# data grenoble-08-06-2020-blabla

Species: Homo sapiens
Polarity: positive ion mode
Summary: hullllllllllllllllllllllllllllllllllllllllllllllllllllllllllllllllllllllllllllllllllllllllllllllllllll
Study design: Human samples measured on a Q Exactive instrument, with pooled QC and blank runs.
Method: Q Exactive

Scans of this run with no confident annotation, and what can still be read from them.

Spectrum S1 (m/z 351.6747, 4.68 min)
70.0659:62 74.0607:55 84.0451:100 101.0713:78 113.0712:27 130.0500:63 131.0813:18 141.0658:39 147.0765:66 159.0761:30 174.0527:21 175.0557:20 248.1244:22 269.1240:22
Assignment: By mass alone: 147.0765 C5H11N2O3+, 130.0500 C5H8NO3+, 113.0712 C5H9N2O+, 101.0713 C4H9N2O+, 84.0451 C4H6NO+, 74.0607 C3H8NO+, 70.0659 C4H8N+.

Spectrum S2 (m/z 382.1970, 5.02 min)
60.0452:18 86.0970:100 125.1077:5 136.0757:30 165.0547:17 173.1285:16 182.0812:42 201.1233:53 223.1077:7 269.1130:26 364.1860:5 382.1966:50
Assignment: Tentatively Ile-Ser-Tyr, CCC(C)C(N)C(=O)NC(CO)C(=O)NC(Cc1ccc(O)cc1)C(=O)O or a related isomer (C18H27N3O6, [M+H]+). Class: Polypeptides.
Peaks:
m/z 382.1966 precursor
m/z 223.1077 C11H15N2O3+
m/z 201.1233 C9H17N2O3+
m/z 182.0812 C9H12NO3+
m/z 173.1285 C8H17N2O2+
m/z 165.0547 C9H9O3+
m/z 136.0757 C8H10NO+
m/z 125.1077 C7H13N2+
m/z 86.0970 C5H12N+
m/z 60.0452 C2H6NO+
Ranked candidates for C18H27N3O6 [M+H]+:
Ile-Ser-Tyr, CCC(C)C(N)C(=O)NC(CO)C(=O)NC(Cc1ccc(O)cc1)C(=O)O, p=53%
none of these, p=47%

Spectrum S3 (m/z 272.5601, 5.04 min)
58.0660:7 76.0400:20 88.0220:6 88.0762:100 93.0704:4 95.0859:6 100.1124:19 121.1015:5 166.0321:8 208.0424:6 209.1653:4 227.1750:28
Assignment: Unassigned.

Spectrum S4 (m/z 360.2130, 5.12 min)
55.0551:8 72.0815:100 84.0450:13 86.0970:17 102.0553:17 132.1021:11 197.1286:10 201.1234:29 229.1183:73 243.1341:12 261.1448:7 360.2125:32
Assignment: C16H30N3O6+; most likely C16H29N3O6 as [M+H]+. No structure assigned.
Peaks:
m/z 360.2125 precursor
m/z 261.1448 C11H21N2O5+
m/z 243.1341 C11H19N2O4+
m/z 229.1183 C10H17N2O4+
m/z 201.1234 C9H17N2O3+
m/z 197.1286 C10H17N2O2+
m/z 132.1021 C6H14NO2+
m/z 102.0553 C4H8NO2+
m/z 86.0970 C5H12N+
m/z 84.0450 C4H6NO+
m/z 72.0815 C4H10N+
m/z 55.0551 C4H7+
Ranked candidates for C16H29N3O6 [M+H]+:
Val-Glu-Ile, CCC(C)C(NC(=O)C(CCC(=O)O)NC(=O)C(N)C(C)C)C(=O)O, p=7%
Glu-Val-Ile, CCC(C)C(NC(=O)C(NC(=O)C(N)CCC(=O)O)C(C)C)C(=O)O, p=3%
none of these, p=90%

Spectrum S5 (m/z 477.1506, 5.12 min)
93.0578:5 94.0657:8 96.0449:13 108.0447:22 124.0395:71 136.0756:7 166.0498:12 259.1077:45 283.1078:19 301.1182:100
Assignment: C22H25N2O10+; most likely C22H24N2O10 as [M+H]+. No structure assigned.

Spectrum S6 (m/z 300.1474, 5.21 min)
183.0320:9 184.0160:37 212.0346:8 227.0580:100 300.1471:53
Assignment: [M+H]+ of C14H22ClN3O2: Metoclopramide, CCN(CC)CCNC(=O)c1cc(Cl)c(N)cc1OC.

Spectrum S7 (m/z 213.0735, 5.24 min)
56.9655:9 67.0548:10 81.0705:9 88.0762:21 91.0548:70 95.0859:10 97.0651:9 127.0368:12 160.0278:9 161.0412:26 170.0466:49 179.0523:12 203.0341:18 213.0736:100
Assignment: By mass alone: 97.0651 C6H9O+, 81.0705 C6H9+, 67.0548 C5H7+.

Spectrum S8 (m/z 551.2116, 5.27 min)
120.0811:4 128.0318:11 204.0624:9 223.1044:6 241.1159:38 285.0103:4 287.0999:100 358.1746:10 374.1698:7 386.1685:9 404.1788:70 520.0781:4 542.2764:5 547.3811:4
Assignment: [2M+Na]+ of C13H16N2O4, probably Phenylacetylglutamine, NC(=O)CCC(NC(=O)Cc1ccccc1)C(=O)O. Class: Carboxylic acids and derivatives. This ion alone may not settle the call.
Peaks:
m/z 374.1698 C17H25N3NaO5+
m/z 358.1746 C17H25N3NaO4+
m/z 287.0999 C10H15N4O6+
m/z 223.1044 C6H15N4O5+
m/z 204.0624 C6H10N3O5+
m/z 128.0318 C3H7NNaO3+
m/z 120.0811 C8H10N+

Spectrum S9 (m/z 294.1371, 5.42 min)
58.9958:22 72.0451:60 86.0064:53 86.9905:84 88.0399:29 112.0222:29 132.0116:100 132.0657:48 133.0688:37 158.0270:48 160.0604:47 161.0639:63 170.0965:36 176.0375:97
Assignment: By mass alone: 170.0965 C12H12N+, 132.0657 C5H10NO3+, 88.0399 C3H6NO2+, 72.0451 C3H6NO+.

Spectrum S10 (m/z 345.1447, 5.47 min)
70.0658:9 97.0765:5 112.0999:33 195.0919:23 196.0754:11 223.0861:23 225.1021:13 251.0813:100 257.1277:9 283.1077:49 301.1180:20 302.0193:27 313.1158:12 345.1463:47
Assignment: By mass alone: 97.0765 C5H9N2+, 70.0658 C4H8N+.

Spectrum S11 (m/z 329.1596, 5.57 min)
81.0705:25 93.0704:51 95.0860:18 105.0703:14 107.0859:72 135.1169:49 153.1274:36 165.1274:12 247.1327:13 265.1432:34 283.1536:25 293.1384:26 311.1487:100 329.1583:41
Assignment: Composition C16H25O7+; not identified further.
Peaks:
m/z 329.1583 precursor
m/z 165.1274 C11H17O+
m/z 153.1274 C10H17O+
m/z 135.1169 C10H15+
m/z 107.0859 C8H11+
m/z 105.0703 C8H9+
m/z 95.0860 C7H11+
m/z 93.0704 C7H9+
m/z 81.0705 C6H9+

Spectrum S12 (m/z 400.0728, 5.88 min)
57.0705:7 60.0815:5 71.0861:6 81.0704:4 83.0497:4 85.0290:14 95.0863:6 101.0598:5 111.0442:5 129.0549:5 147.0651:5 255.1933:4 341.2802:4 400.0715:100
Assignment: Candidate ion formulas, none certain: C20H15N3NaO3S+ (score 0.10, explains 78%). By mass alone: 129.0549 C6H9O3+, 111.0442 C6H7O2+, 101.0598 C5H9O2+, 95.0863 C7H11+, 85.0290 C4H5O2+, 83.0497 C5H7O+, 81.0704 C6H9+, 71.0861 C5H11+, 60.0815 C3H10N+, 57.0705 C4H9+.

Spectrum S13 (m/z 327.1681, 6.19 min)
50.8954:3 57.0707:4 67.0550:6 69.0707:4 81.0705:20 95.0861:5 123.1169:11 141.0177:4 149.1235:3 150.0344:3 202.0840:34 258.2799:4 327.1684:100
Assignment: By mass alone: 123.1169 C9H15+, 95.0861 C7H11+, 81.0705 C6H9+, 69.0707 C5H9+, 67.0550 C5H7+.

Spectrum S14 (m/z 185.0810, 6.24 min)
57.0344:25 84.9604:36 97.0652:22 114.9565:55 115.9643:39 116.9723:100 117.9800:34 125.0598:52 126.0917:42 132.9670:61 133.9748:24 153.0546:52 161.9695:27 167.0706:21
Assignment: Ion formula probably C9H13O4+. Much of the strong signal is not assigned to this ion.

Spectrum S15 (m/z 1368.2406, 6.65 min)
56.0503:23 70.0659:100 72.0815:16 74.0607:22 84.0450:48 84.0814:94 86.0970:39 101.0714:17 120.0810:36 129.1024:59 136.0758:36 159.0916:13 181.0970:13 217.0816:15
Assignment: By mass alone: 136.0758 C8H10NO+, 129.1024 C6H13N2O+, 120.0810 C8H10N+, 101.0714 C4H9N2O+, 86.0970 C5H12N+, 84.0814 C5H10N+, 84.0450 C4H6NO+, 74.0607 C3H8NO+, 72.0815 C4H10N+, 70.0659 C4H8N+.
